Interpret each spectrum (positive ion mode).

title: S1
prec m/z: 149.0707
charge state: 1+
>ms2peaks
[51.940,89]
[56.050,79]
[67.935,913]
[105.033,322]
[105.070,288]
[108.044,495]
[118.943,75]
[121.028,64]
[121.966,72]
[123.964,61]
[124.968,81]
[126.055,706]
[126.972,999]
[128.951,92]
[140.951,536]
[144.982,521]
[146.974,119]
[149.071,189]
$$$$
Tentative composition C8H9N2O+. The call may need more than this one scan. Some main peaks are unassigned, so the spectrum may be mixed. tR 7.9 min.

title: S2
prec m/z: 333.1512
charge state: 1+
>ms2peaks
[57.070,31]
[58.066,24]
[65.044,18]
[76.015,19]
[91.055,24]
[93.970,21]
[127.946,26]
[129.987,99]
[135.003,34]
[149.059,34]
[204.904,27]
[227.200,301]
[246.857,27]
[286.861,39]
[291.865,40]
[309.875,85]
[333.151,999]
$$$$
Low-mass fragments fit 91.055 C7H7+, 58.066 C3H8N+, 57.070 C4H9+. tR 7.9 min.

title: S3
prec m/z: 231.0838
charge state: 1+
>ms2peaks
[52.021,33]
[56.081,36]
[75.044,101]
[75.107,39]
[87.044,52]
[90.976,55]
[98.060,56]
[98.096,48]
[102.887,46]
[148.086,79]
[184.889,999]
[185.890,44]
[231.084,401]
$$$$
Low-mass fragments fit 148.086 C8H10N3+, 98.060 C5H8NO+, 87.044 C4H7O2+, 75.044 C3H7O2+. tR 7.9 min.

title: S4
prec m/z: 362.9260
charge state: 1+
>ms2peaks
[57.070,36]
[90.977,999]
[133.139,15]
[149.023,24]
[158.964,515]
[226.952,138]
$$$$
Likely salt cluster ion: C5H5O10Na6+. Confidence 0.94. tR 7.9 min.

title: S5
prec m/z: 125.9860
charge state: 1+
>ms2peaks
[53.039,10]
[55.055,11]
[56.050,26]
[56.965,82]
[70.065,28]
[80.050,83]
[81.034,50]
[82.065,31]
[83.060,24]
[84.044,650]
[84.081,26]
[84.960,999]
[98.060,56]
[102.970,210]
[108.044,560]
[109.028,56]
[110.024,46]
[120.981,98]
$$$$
Likely calcium adduct ion: CaC3H4NO2+. Confidence 0.65. tR 7.9 min.

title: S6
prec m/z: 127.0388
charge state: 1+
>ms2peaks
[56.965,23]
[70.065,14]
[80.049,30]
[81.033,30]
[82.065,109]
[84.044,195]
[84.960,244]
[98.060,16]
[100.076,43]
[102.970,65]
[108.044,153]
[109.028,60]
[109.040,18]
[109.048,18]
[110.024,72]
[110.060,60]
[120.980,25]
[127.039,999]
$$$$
Composition C6H7O3+; not identified further. tR 7.9 min.

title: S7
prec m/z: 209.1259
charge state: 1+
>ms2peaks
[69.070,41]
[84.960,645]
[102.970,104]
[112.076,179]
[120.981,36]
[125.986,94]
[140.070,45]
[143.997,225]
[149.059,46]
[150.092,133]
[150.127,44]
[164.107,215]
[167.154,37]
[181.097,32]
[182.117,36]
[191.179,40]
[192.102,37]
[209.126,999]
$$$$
Composition C9H18N2NaO2+; not identified further. Another ion of the same compound would help confirm this. tR 7.9 min.

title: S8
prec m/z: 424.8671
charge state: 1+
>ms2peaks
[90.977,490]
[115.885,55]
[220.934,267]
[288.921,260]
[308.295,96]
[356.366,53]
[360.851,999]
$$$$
Likely inorganic or metal-containing ion. Confidence 0.80. tR 7.9 min.

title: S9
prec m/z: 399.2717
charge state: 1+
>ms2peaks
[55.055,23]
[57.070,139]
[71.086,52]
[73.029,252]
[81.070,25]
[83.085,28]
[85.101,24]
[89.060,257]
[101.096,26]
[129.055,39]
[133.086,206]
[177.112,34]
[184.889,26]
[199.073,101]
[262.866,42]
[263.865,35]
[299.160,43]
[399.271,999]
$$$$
Low-mass fragments fit 133.086 C6H13O3+, 129.055 C6H9O3+, 101.096 C6H13O+, 89.060 C4H9O2+, 85.101 C6H13+, 83.085 C6H11+, 81.070 C6H9+, 73.029 C3H5O2+, 71.086 C5H11+, 57.070 C4H9+, 55.055 C4H7+. Possible markers: 133.086 (polyethylene glycol unit), 89.060 (polyethylene glycol unit). tR 8.0 min.

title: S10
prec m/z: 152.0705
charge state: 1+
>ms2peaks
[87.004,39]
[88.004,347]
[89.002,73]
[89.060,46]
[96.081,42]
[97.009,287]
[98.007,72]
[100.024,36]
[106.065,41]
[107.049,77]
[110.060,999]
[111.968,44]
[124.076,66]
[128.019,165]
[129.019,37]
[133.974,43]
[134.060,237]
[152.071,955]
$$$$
Likely Acetaminophen, CC(=O)Nc1ccc(O)cc1 (C8H9NO2, [M+H]+). Confidence 0.82. tR 8.0 min.
Assigned peaks: 152.071 = C8H10NO2+ precursor; 134.060 = C8H8NO+ loss of H2O; 124.076 = C7H10NO+ loss of CO; 110.060 = C6H8NO+ loss of C2H2O; 107.049 = C7H7O+ loss of CH3NO; 106.065 = C7H8N+ loss of CH2O2; 96.081 = C6H10N+ loss of C2O2
Structure candidates for C8H9NO2 [M+H]+, most likely first: Acetaminophen, CC(=O)Nc1ccc(O)cc1 0.82; none of these 0.18

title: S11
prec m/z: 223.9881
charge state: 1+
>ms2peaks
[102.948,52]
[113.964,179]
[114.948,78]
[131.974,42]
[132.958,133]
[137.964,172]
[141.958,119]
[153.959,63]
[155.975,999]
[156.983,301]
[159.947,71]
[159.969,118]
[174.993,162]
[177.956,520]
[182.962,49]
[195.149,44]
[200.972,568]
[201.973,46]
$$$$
Likely inorganic or metal-containing ion. Confidence 0.80. tR 8.0 min.

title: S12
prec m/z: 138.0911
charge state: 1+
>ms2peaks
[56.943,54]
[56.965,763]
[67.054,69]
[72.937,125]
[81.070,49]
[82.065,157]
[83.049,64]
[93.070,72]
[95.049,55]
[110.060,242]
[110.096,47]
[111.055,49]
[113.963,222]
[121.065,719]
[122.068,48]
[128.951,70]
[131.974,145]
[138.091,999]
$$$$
Composition C8H12NO+; not identified further. tR 8.0 min.

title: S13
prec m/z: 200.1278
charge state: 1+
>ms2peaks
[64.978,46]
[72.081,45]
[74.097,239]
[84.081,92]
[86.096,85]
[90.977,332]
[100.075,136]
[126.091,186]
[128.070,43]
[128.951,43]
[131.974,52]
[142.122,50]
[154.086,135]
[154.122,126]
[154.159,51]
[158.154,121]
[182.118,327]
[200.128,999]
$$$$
Composition C10H18NO3+; not identified further. Confidence 0.99. tR 8.0 min.
Assigned peaks: 200.128 = C10H18NO3+ precursor; 182.118 = C10H16NO2+ loss of H2O; 154.122 = C9H16NO+ loss of CH2O2; 154.086 = C8H12NO2+ loss of C2H6O; 142.122 = C8H16NO+ loss of C2H2O2; 128.070 = C6H10NO2+ loss of C4H8O; 126.091 = C7H12NO+ loss of C3H6O2; 100.075 = C5H10NO+; 86.096 = C5H12N+; 84.081 = C5H10N+; 74.097 = C4H12N+; 72.081 = C4H10N+

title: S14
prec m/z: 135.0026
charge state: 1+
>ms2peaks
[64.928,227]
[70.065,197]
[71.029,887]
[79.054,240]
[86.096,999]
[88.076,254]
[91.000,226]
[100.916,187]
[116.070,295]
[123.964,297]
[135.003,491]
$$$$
Likely inorganic or metal-containing ion. This scan alone may not settle the call. Confidence 0.78. tR 8.1 min.

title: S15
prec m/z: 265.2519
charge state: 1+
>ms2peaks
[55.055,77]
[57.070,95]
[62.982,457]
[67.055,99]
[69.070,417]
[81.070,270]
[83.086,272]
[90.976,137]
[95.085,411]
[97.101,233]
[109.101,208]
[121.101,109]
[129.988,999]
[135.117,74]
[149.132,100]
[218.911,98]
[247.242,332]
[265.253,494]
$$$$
Tentative composition C18H33O+. Confidence 0.58. tR 8.1 min.
Assigned peaks: 265.253 = C18H33O+ precursor; 247.242 = C18H31+ loss of H2O; 149.132 = C11H17+; 135.117 = C10H15+; 121.101 = C9H13+; 109.101 = C8H13+; 97.101 = C7H13+; 95.085 = C7H11+; 83.086 = C6H11+; 81.070 = C6H9+; 69.070 = C5H9+; 67.055 = C5H7+; 57.070 = C4H9+; 55.055 = C4H7+

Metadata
Acquired on: Q Exactive
Study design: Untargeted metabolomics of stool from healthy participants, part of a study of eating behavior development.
Run type: blank
Method: C18 RP-UHPLC, Q Exactive, positive mode
Dataset: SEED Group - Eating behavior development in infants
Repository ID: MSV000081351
